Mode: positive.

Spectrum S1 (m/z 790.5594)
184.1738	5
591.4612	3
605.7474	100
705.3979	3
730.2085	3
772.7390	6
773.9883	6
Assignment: Composition C42H81NO10P+; not identified further. This scan alone may not settle the call. Much of the strong signal is not assigned to this ion. Eluted at 5391 s.

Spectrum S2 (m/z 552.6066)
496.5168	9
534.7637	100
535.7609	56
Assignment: Tentative composition C37H78NO+. Eluted at 5394 s.

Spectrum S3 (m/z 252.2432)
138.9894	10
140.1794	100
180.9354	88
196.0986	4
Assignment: Composition C15H30N3+; not identified further. This scan alone may not settle the call. Much of the strong signal is not assigned to this ion. Eluted at 5399 s.

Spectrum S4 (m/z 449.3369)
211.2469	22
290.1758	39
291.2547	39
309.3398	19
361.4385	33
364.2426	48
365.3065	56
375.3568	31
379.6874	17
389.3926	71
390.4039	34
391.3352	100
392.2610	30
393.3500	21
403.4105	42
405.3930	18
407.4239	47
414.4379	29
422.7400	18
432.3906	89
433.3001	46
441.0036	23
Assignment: Tentative composition C26H45N2O4+. This scan alone may not settle the call. Eluted at 5400 s.

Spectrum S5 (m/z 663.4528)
439.2031	12	C26H32O4P+
495.2654	100	C30H40O4P+
551.3284	81	C34H48O4P+
607.3908	29	C38H56O4P+ (C4H8 lost)
663.4569	6	C42H64O4P+ (precursor)
Assignment: Likely Tris(2,4-di-tert-butylphenyl)phosphate, CC(C)(C)c1ccc(OP(=O)(Oc2ccc(C(C)(C)C)cc2C(C)(C)C)Oc2ccc(C(C)(C)C)cc2C(C)(C)C)c(C(C)(C)C)c1 (C42H63O4P, [M+H]+). Class: Organic phosphoric acids and derivatives. Eluted at 5400 s.
Chance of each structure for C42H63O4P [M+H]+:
  Tris(2,4-di-tert-butylphenyl)phosphate, CC(C)(C)c1ccc(OP(=O)(Oc2ccc(C(C)(C)C)cc2C(C)(C)C)Oc2ccc(C(C)(C)C)cc2C(C)(C)C)c(C(C)(C)C)c1 0.80
  tris(3,5-ditert-butylphenyl) phosphate, CC(C)(C)c1cc(OP(=O)(Oc2cc(C(C)(C)C)cc(C(C)(C)C)c2)Oc2cc(C(C)(C)C)cc(C(C)(C)C)c2)cc(C(C)(C)C)c1 0.04
  none of these 0.16

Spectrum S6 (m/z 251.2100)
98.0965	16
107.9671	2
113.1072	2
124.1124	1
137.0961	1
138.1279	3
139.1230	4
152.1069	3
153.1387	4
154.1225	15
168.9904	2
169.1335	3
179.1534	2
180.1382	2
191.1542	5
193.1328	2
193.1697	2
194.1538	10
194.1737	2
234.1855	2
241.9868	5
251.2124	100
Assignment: Tentative formulas, best first: C15H27N2O+, score 0.84. Top candidate: [M+H]+ of C15H26N2O. Under C15H27N2O+: fragments: 234.1855 C15H24NO+, 194.1538 C12H20NO+, 193.1697 C12H21N2+, 193.1328 C11H17N2O+, 191.1542 C12H19N2+, 180.1382 C11H18NO+, 179.1534 C11H19N2+, 169.1335 C9H17N2O+, 154.1225 C9H16NO+, 153.1387 C9H17N2+, 152.1069 C9H14NO+, 139.1230 C8H15N2+, 138.1279 C9H16N+, 137.0961 C9H13O+, 124.1124 C8H14N+, 113.1072 C6H13N2+, 98.0965 C6H12N+. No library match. Eluted at 5404 s.

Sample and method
Organism: Homo sapiens
Acquired on: LTQ Orbitrap Velos
Method: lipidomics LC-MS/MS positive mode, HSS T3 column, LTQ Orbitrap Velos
Time: 24 h
Treatment: icMERS-CoV infection
Material: primary human airway epithelial cells
Study: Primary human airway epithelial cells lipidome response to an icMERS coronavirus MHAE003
